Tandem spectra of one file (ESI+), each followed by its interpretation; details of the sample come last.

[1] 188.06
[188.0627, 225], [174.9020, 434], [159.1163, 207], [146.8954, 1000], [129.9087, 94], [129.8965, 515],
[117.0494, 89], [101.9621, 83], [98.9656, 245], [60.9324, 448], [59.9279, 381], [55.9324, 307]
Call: Likely inorganic or metal-containing ion. Confidence 0.80. Retention time: 12.0 min.

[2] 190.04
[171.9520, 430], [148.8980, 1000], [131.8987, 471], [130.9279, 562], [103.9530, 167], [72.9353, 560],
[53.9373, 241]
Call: Likely inorganic or metal-containing ion. Confidence 0.80. Retention time: 12.0 min.

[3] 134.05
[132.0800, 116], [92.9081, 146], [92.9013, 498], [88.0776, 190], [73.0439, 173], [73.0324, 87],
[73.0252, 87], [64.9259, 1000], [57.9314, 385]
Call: Likely inorganic or metal-containing ion. Confidence 0.80. Retention time: 12.0 min.

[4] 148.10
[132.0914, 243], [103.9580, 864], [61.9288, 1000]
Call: Likely inorganic or metal-containing ion. A better scan would help confirm this. Confidence 0.78. Retention time: 12.0 min.

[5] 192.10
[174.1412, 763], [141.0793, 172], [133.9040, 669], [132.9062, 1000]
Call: Likely inorganic or metal-containing ion. A better scan would help confirm this. Confidence 0.78. Retention time: 12.0 min.

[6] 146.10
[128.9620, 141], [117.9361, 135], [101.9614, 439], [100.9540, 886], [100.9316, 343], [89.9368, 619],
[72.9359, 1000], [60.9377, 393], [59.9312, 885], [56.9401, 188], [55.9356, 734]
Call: Likely inorganic or metal-containing ion. Confidence 0.80. Retention time: 12.0 min.

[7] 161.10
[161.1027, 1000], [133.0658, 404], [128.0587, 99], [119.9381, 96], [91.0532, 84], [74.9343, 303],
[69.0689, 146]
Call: Likely inorganic or metal-containing ion. A better scan would help confirm this. Confidence 0.78. Retention time: 12.0 min.

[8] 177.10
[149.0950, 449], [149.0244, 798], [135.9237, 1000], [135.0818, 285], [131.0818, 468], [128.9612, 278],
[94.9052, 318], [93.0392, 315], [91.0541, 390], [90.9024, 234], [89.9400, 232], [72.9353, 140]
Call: Likely inorganic or metal-containing ion. A better scan would help confirm this. Confidence 0.78. Retention time: 12.0 min.

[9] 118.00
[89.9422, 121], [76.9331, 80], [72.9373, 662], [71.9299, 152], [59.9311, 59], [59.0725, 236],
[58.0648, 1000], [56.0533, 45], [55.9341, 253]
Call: Likely inorganic or metal-containing ion. Confidence 0.80. Retention time: 12.0 min.

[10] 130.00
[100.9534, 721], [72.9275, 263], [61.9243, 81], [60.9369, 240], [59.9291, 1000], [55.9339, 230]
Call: Likely inorganic or metal-containing ion. Confidence 0.80. Retention time: 12.0 min.

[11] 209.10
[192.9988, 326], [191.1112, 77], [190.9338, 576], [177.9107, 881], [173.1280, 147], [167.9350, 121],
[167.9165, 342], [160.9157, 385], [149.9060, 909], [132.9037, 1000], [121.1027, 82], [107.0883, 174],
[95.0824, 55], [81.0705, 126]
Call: Likely inorganic or metal-containing ion. Confidence 0.80. Retention time: 12.0 min.

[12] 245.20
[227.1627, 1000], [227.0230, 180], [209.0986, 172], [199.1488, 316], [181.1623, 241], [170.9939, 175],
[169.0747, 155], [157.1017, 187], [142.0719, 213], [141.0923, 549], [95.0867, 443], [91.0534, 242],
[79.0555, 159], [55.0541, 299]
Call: Likely inorganic or metal-containing ion. A better scan would help confirm this. Confidence 0.78. Retention time: 12.0 min.

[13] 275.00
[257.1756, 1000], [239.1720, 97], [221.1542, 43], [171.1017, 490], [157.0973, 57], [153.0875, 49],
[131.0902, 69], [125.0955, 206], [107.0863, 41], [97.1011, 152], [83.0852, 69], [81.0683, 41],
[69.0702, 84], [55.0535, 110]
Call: Low-mass fragments fit 69.0702 C5H9+. No confident formula. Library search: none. Retention time: 12.0 min.

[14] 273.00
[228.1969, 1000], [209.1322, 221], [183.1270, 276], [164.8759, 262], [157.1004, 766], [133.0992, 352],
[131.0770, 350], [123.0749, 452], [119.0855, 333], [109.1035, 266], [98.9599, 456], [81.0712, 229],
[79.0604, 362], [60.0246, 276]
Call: Likely inorganic or metal-containing ion. A better scan would help confirm this. Confidence 0.78. Retention time: 12.0 min.

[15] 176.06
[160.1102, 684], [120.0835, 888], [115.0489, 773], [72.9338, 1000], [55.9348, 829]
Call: Likely inorganic or metal-containing ion. A better scan would help confirm this. Confidence 0.78. Retention time: 12.0 min.

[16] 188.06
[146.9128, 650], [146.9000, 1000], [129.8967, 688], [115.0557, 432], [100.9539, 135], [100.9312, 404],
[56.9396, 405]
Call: Likely inorganic or metal-containing ion. A better scan would help confirm this. Confidence 0.78. Retention time: 12.0 min.

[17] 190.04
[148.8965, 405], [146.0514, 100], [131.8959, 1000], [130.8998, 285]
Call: Likely inorganic or metal-containing ion. A better scan would help confirm this. Confidence 0.78. Retention time: 12.0 min.

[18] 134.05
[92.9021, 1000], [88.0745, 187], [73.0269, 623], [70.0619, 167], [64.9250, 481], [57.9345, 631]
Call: Likely inorganic or metal-containing ion. A better scan would help confirm this. Confidence 0.78. Retention time: 12.0 min.

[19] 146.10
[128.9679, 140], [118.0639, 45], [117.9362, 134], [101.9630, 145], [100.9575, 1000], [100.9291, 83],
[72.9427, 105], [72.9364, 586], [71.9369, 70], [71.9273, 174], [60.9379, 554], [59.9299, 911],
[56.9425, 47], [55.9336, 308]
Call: Likely inorganic or metal-containing ion. Confidence 0.80. Retention time: 12.0 min.

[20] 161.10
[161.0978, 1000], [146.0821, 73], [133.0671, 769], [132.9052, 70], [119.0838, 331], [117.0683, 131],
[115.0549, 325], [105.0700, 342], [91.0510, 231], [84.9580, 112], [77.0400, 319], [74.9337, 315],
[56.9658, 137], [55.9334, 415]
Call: Likely inorganic or metal-containing ion. A better scan would help confirm this. Confidence 0.78. Retention time: 12.0 min.

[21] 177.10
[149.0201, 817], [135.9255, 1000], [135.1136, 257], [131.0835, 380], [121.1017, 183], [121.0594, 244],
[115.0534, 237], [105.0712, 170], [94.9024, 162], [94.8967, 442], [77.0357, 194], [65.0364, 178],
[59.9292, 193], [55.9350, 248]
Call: Likely inorganic or metal-containing ion. A better scan would help confirm this. Confidence 0.78. Retention time: 12.0 min.

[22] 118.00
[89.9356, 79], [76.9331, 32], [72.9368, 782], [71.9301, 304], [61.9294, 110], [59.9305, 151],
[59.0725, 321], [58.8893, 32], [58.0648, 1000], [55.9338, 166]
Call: Likely inorganic or metal-containing ion. Confidence 0.80. Retention time: 12.0 min.

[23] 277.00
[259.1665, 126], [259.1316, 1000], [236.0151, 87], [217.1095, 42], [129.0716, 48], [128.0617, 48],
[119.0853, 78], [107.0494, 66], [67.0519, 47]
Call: Low-mass fragments fit 107.0494 C7H7O+. No confident formula. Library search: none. Retention time: 12.0 min.

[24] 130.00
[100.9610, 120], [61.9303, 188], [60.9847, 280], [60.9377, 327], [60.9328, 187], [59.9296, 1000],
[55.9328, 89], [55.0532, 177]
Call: Likely inorganic or metal-containing ion. Confidence 0.80. Retention time: 12.0 min.

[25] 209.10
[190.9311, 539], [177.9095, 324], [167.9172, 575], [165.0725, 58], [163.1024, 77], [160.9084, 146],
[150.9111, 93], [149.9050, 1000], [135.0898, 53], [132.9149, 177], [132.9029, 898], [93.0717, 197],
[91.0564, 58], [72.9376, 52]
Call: Likely inorganic or metal-containing ion. Confidence 0.80. Retention time: 12.0 min.

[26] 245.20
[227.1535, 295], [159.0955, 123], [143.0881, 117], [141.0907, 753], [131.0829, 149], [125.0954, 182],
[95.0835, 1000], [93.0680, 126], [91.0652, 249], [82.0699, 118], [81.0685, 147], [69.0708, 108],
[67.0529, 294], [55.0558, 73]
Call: Likely inorganic or metal-containing ion. A better scan would help confirm this. Confidence 0.78. Retention time: 12.0 min.

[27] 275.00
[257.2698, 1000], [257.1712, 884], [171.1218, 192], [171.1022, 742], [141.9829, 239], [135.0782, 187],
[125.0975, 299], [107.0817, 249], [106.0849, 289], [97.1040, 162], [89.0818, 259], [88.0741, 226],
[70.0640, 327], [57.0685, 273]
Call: No confident formula. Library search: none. Retention time: 12.0 min.

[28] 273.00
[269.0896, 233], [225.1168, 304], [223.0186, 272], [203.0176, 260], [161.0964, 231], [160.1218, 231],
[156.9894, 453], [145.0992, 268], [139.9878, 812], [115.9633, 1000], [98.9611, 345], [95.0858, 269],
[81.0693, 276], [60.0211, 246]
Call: Likely inorganic or metal-containing ion. A better scan would help confirm this. Confidence 0.78. Retention time: 12.0 min.

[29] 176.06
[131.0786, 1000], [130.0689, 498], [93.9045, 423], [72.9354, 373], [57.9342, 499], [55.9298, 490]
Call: Likely inorganic or metal-containing ion. A better scan would help confirm this. Confidence 0.78. Retention time: 12.0 min.

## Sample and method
Organism: Mus musculus
Instrument: ABI Sciex 5600 TripleTOF
Study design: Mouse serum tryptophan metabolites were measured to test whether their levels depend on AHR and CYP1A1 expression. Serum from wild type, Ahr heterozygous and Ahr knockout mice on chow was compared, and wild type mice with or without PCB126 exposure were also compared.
Treatment: none (chow diet)
Material: serum
Genotype: Ahr knockout (Ahr-/-)
Sample: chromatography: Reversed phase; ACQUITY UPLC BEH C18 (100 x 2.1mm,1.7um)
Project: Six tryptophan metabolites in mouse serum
